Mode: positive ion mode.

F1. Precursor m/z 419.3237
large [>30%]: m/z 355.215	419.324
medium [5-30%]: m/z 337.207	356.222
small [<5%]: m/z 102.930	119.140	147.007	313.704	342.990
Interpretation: The ion is C23H44N2NaO3+. Another ion of the same compound would help confirm this. Eluted at 7.2 min.

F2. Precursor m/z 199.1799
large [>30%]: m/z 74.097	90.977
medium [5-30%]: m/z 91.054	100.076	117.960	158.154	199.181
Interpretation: Tentative composition C11H23N2O+. Eluted at 9.2 min.

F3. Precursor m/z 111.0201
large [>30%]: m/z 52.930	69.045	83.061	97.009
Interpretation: Tentative composition C2H8O3P+. Eluted at 10.6 min.

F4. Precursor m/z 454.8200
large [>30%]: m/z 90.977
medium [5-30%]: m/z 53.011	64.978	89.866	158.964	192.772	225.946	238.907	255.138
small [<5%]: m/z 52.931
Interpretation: Likely inorganic or metal-containing ion. Estimated probability 0.80. Eluted at 11.9 min.

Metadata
Organism or sample type: Rattus norvegicus
Acquired on: Q Exactive
Preparation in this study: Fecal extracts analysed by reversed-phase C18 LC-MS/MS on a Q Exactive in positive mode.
Sample metadata: treatment: prebiotic diet; material: feces
Title: ONR Primary - Rat - fecal
Repository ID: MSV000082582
